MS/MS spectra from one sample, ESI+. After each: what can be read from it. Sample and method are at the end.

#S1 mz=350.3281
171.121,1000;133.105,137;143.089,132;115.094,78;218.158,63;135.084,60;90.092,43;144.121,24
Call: The ion is C19H44NO4+. This ion alone may not settle the call. Much of the strong signal is not assigned to this ion. RT = 8.8 min

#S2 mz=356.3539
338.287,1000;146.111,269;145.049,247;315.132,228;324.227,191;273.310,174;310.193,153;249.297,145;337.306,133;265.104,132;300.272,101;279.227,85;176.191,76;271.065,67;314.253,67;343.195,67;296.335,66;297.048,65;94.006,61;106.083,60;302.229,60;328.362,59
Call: Tentative composition C22H46NO2+. Much of the strong signal is not assigned to this ion. RT = 8.5 min

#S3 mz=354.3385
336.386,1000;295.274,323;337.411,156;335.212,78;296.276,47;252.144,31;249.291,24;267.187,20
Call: The ion is C22H44NO2+. A better scan would help confirm this. Much of the strong signal is not assigned to this ion. RT = 8.8 min

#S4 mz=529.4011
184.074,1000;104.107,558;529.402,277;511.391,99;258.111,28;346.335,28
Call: Tentative formulas, best first: C32H53N2O4+ (87% of fragment height). The first would be C32H52N2O4 as [M+H]+. Under C32H53N2O4+: fragments: 511.391 C32H51N2O3+, 104.107 C5H14NO+. RT = 8.2 min

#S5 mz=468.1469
468.148,1000 = C29H26NOS2+ precursor;105.070,328 = C8H9+;364.084,299 = C21H18NOS2+;390.099,19;312.055,9;260.021,8
Call: Tentative composition C29H26NOS2+. (p = 0.60). RT = 8.2 min

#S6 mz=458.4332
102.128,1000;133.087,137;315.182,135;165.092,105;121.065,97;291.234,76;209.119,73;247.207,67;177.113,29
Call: By mass alone: 165.092 C10H13O2+, 133.087 C6H13O3+, 121.065 C8H9O+, 102.128 C6H16N+. Tentative formulas, best first: C26H56N3O3+ (62% of fragment height). RT = 8.0 min

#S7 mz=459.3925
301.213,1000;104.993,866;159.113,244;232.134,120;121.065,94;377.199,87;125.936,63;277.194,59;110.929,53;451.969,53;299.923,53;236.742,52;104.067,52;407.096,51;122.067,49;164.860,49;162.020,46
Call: By mass alone: 159.113 C7H15N2O2+, 121.065 C8H9O+. RT = 8.7 min

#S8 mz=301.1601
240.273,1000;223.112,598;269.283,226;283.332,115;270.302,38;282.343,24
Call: The ion is C22H21O+. A better scan would help confirm this. Much of the strong signal is not assigned to this ion. RT = 8.6 min

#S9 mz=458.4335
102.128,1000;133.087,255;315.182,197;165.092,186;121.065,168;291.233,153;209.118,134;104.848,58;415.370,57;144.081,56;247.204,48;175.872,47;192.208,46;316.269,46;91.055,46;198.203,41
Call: By mass alone: 165.092 C10H13O2+, 144.081 C10H10N+, 133.087 C6H13O3+, 121.065 C8H9O+, 102.128 C6H16N+. Tentative formulas, best first: C26H56N3O3+ (57% of fragment height). RT = 8.1 min

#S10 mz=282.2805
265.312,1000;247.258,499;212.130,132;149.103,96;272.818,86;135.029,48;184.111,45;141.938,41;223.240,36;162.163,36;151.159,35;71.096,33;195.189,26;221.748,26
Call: Tentative composition C18H36NO+. Much of the strong signal is not assigned to this ion. RT = 8.8 min

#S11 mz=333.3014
151.097,1000 = C6H15O4+;133.087,664;315.304,632;240.270,240;91.055,154 = C7H7+;107.071,131 = C4H11O3+;271.316,101;126.056,50;97.102,47 = C7H13+;95.086,38;99.117,31
Call: [M+H]+ of C19H40O4; a weak lead is 2-[2-(2-tridecoxyethoxy)ethoxy]ethanol, CCCCCCCCCCCCCOCCOCCOCCO or something close to it. Class: Organooxygen compounds. (p = 0.53). RT = 8.8 min.
Structure candidates for C19H40O4 [M+H]+, most likely first: 2-[2-(2-tridecoxyethoxy)ethoxy]ethanol, CCCCCCCCCCCCCOCCOCCOCCO: 0.53 | other: 0.47

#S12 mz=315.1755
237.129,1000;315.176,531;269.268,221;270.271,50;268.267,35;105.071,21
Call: Mass differences fit C6H6 to 237.129. Tentative formulas, best first: C23H23O+ (44% of fragment height). RT = 8.4 min

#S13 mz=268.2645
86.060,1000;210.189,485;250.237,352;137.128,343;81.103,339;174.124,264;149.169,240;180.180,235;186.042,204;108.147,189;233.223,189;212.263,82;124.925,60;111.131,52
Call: Tentative composition C17H34NO+. Much of the strong signal is not assigned to this ion. RT = 8.1 min

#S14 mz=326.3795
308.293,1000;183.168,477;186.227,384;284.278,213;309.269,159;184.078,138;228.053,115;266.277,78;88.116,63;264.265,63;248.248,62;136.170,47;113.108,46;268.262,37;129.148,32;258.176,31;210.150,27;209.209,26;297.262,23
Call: Tentative composition C22H48N+. Much of the strong signal is not assigned to this ion. RT = 8.2 min

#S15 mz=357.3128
296.296,1000 = C19H38NO+;115.087,673 = C5H11N2O+;268.265,280 = C17H34NO+;147.114,256 = C6H15N2O2+;130.087,233 = C6H12NO2+;357.312,85 = C20H41N2O3+ precursor
Call: Ion C20H41N2O3+, likely [M+H]+ of C20H40N2O3; structure open. Class: Carboxylic acids and derivatives. (p = 0.98). RT = 8.1 min.
Structure candidates for C20H40N2O3 [M+H]+, most likely first: N6-myristoyl lysine, CCCCCCCCCCCCCC(=O)NCCCCC(N)C(=O)O: 0.24 | 2,5-diaminopentanoic acid pentadecanoic acid, CCCCCCCCCCCCCCC(=O)NC(CCCN)C(=O)O: 0.13 | Lys-C14:0, CCCCCCCCCCCCCC(=O)NC(CCCCN)C(=O)O: 0.13 | other: 0.50

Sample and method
Species: Homo sapiens
Acquired on: LTQ Orbitrap Velos
Preparation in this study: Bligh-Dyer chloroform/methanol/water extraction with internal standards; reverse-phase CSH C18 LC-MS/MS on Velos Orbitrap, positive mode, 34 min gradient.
Strain: HEK293T
Material: cells
Time: 48 h
Title: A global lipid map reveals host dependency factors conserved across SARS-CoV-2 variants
